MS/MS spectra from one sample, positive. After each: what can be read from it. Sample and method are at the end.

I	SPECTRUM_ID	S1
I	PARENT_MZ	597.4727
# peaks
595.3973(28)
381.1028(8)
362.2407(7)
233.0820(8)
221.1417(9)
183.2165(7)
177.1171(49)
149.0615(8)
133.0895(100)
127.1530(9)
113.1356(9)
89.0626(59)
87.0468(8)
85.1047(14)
No annotation. Observed at 439 s.

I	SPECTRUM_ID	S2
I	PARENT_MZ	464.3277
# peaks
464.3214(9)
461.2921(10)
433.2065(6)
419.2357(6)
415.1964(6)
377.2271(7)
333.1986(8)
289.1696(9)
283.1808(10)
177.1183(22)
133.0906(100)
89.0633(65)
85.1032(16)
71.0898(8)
Low-mass fragments fit 85.1032 C6H13+. Observed at 440 s.

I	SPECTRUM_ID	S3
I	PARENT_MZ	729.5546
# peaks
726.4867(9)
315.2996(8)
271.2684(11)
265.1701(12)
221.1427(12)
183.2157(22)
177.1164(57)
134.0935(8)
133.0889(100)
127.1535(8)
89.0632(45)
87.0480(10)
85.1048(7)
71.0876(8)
Low-mass fragments fit 71.0876 C5H11+. Observed at 445 s.

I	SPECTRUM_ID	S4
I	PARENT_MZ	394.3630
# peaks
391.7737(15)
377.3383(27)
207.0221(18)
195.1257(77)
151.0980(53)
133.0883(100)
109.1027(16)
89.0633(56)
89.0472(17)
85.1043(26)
Mass differences fit NH3 to 377.3383. Low-mass fragments fit 109.1027 C8H13+. Observed at 451 s.

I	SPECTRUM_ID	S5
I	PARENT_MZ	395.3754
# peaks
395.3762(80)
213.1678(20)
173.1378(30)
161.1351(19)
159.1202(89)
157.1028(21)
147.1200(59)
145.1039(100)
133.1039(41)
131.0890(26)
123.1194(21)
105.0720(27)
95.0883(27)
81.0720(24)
No confident match or formula. Observed at 472 s.

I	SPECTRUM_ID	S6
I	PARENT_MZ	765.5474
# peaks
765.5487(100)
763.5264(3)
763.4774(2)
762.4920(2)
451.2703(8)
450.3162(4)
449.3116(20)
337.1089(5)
Tentative composition C42H79NaO8P+. Another ion of the same compound would help confirm this. Observed at 478 s.

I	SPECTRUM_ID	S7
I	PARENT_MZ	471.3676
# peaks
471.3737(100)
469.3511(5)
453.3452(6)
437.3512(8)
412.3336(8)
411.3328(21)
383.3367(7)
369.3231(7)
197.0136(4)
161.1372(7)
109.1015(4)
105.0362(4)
Tentative composition C27H51O6+. A better scan would help confirm this. Observed at 479 s.

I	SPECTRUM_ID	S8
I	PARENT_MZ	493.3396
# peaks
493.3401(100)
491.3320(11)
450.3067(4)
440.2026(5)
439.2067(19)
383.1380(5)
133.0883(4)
Tentative composition C29H46N2NaO3+. Another ion of the same compound would help confirm this. Observed at 481 s.

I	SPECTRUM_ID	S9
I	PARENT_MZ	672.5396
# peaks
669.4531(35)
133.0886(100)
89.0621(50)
Tentative composition C38H74NO8+. A better scan would help confirm this. Observed at 481 s.

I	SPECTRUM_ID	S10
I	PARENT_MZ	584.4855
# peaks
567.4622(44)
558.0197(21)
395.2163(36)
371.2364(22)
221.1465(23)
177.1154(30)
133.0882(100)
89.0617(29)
Mass differences fit NH3 to 567.4622. Low-mass fragments fit 89.0617 C4H9O2+. Commonly read as 89.0617 (polyethylene glycol unit), though other structures fit. Observed at 483 s.

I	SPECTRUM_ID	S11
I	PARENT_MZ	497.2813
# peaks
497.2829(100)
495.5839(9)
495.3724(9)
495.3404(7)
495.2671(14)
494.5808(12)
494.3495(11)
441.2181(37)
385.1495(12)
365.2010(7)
Ion formula C28H43NaO4P+; adduct and structure open. Another ion of the same compound would help confirm this. Observed at 489 s.

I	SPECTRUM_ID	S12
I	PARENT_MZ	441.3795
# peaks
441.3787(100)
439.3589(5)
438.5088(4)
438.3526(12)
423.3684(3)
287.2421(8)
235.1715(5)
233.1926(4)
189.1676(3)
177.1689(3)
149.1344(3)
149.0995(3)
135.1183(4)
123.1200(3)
Mass differences fit H2O to 423.3684. Low-mass fragments fit 149.1344 C11H17+, 135.1183 C10H15+. Tentative formulas, best first: C24H49N4O3+ 0.16. Observed at 533 s.

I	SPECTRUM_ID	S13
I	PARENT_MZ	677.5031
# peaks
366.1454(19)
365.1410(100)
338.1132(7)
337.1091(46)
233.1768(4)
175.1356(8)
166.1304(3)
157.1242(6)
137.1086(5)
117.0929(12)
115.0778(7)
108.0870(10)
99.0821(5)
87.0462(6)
Tentative composition C37H70N2NaO7+. A better scan would help confirm this. Observed at 539 s.

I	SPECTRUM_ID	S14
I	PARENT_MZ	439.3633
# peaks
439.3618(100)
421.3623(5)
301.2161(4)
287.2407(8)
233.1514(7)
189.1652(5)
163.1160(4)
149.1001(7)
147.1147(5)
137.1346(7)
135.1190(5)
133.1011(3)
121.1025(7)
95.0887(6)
C30H47O2+; most likely C30H46O2 as [M+H]+. No structure assigned. A better scan would help confirm this. Observed at 544 s.
Candidates for C30H46O2 [M+H]+, with the chance of each: Olean-12-ene-3,11-dione, CC1(C)CCC2(C)CCC3(C)C(=CC(=O)C4C5(C)CCC(=O)C(C)(C)C5CCC43C)C2C1 21%; CC1CCC2(C)CCC3(C)C(=CC(=O)C4C5(C)CCC(=O)C(C)(C)C5CCC43C)C2C1C 12%; CC1(CO)CCC2(C)CCC3(C)C(=CC(=O)C4C5(C)CC=CC(C)(C)C5CCC43C)C2C1 9%; other 58%
Assigned peaks: 121.1025 C9H13+; 133.1011 C10H13+; 137.1346 C10H17+; 189.1652 C14H21+; 233.1514 C15H21O2+; 287.2407 C20H31O+; 301.2161 C20H29O2+; 439.3618 C30H47O2+ precursor

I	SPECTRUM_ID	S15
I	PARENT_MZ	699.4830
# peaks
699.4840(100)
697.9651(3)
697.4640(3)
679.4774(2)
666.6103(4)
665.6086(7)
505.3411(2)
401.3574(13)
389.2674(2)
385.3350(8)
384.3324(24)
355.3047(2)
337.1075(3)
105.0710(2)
Tentative composition C38H69NO8P+. The selected precursor is its M+1 isotope peak. Observed at 546 s.

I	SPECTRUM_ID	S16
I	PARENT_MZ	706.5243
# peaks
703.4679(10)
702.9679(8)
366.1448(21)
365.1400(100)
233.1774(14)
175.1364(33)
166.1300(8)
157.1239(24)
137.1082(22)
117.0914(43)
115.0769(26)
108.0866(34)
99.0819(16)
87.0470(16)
Tentative composition C41H73NO6P+. Another ion of the same compound would help confirm this. Observed at 551 s.
Assigned peaks: 99.0819 C6H11O+; 115.0769 C6H11O2+; 117.0914 C6H13O2+; 157.1239 C9H17O2+

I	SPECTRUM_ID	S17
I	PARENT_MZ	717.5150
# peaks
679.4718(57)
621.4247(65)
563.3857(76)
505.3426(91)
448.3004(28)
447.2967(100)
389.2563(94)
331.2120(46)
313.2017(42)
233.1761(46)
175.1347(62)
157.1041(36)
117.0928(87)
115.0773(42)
Low-mass fragments fit 117.0928 C6H13O2+, 115.0773 C6H11O2+. Observed at 552 s.

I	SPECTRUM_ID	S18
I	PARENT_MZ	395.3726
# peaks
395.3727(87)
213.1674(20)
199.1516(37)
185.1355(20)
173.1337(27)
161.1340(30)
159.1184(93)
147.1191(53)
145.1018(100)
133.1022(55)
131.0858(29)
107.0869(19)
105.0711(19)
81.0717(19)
Tentative composition C29H47+. A better scan would help confirm this. Observed at 553 s.
Candidates, with the chance of each: Ikshusterol, CCC(CCC(C)C1CCC2C3C(O)C=C4CC(O)CCC4(C)C3CCC12C)C(C)C as [M+H-2H2O]+ 13%; Stigmast-4-ene-3,6-diol, CCC(CCC(C)C1CCC2C3CC(O)C4=CC(O)CCC4(C)C3CCC12C)C(C)C as [M+H-2H2O]+ 3%; CCC(CCC(C)C1CCC2C3C=CC4=CC=CCC4(C)C3CCC12C)C(C)C as [M+H]+ 3%; other 81%
Assigned peaks: 81.0717 C6H9+; 105.0711 C8H9+; 107.0869 C8H11+; 131.0858 C10H11+; 133.1022 C10H13+; 145.1018 C11H13+; 159.1184 C12H15+; 161.1340 C12H17+; 173.1337 C13H17+; 395.3727 C29H47+ precursor

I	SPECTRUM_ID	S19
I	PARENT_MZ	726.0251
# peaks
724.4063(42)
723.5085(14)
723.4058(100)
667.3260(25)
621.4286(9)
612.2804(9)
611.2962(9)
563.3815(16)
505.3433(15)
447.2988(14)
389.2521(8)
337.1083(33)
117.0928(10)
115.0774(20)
Low-mass fragments fit 117.0928 C6H13O2+, 115.0774 C6H11O2+. Observed at 558 s.

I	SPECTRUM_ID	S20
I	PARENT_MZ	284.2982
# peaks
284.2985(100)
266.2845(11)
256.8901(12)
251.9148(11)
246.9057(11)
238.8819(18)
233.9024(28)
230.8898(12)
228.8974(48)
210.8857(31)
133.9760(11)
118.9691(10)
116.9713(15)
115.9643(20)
Ion formula C18H38NO+; adduct and structure open. A better scan would help confirm this. Much of the strong signal is not assigned to this ion. Observed at 559 s.

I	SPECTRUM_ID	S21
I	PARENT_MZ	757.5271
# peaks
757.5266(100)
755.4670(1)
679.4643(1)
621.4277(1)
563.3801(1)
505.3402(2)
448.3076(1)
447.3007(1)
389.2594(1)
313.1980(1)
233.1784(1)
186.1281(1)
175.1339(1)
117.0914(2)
Tentative composition C42H75N2NaO6P+. Another ion of the same compound would help confirm this. Observed at 562 s.
Assigned peaks: 117.0914 C6H13O2+; 175.1339 C9H19O3+; 186.1281 C13H16N+; 757.5266 C42H75N2NaO6P+ precursor

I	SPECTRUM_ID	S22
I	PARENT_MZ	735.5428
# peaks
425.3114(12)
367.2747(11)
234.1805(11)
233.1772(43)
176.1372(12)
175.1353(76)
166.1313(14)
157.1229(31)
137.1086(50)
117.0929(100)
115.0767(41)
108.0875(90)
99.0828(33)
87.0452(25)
Tentative composition C42H76N2O6P+. A better scan would help confirm this. Observed at 563 s.
Assigned peaks: 87.0452 C4H7O2+; 115.0767 C6H11O2+; 117.0929 C6H13O2+; 157.1229 C9H17O2+; 425.3114 C20H46N2O5P+

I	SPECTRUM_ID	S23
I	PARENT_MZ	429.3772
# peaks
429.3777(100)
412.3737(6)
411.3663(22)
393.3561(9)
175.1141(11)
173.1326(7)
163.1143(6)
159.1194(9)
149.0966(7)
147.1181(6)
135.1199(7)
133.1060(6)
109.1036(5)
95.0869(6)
Tentative composition C29H49O2+. Observed at 563 s.
Assigned peaks: 95.0869 C7H11+; 147.1181 C11H15+; 149.0966 C10H13O+; 173.1326 C13H17+; 175.1141 C12H15O+; 393.3561 C29H45+ loss of 2 H2O; 411.3663 C29H47O+ loss of H2O; 429.3777 C29H49O2+ precursor

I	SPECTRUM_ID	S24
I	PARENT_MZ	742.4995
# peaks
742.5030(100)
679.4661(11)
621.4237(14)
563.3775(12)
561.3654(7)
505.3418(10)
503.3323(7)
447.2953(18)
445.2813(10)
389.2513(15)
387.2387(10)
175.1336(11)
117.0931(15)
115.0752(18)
Low-mass fragments fit 117.0931 C6H13O2+. Tentative formulas, best first: C40H73NO9P+ 0.19. Observed at 569 s.

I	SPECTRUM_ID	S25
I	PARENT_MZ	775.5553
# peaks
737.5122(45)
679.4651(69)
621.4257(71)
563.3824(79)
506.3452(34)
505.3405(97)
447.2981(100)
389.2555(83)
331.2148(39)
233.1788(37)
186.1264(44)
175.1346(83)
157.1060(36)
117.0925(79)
No annotation. Observed at 573 s.

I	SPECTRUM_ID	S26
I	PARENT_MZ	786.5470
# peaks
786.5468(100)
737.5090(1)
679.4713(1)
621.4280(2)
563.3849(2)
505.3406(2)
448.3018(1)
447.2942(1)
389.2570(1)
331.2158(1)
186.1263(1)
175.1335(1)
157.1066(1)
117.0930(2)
A weak lead: PC O-36:6, C44H78NO7P, [M+Na]+. Another ion of the same compound would help confirm this. Observed at 574 s.
Assigned peaks: 117.0930 C6H13O2+; 175.1335 C9H19O3+; 786.5468 C44H78NNaO7P+ precursor

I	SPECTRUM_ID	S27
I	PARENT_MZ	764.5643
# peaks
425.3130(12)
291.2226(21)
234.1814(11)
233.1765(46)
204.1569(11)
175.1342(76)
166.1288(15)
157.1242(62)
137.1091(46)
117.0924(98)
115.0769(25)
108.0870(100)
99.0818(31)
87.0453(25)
Tentative composition C44H79NO7P+. A better scan would help confirm this. Observed at 574 s.
Assigned peaks: 87.0453 C4H7O2+; 99.0818 C6H11O+; 115.0769 C6H11O2+; 117.0924 C6H13O2+; 157.1242 C9H17O2+; 175.1342 C9H19O3+; 233.1765 C12H25O4+

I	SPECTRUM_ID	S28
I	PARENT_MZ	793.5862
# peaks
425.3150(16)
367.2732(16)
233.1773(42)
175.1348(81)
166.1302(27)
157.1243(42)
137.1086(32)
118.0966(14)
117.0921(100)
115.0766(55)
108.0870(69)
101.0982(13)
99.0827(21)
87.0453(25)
Low-mass fragments fit 157.1243 C9H17O2+, 137.1086 C8H13N2+, 87.0453 C4H7O2+. Observed at 588 s.

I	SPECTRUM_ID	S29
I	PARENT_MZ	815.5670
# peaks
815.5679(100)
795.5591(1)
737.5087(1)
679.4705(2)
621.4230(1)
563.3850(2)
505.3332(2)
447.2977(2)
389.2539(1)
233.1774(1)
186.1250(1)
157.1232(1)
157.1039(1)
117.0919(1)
Tentative composition C46H81NaO8P+. Another ion of the same compound would help confirm this. Observed at 589 s.
Assigned peaks: 117.0919 C6H13O2+; 157.1232 C9H17O2+; 233.1774 C12H25O4+; 737.5087 C40H75NaO8P+ loss of C6H6

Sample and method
Source: Homo sapiens
MS platform: maXis
Preparation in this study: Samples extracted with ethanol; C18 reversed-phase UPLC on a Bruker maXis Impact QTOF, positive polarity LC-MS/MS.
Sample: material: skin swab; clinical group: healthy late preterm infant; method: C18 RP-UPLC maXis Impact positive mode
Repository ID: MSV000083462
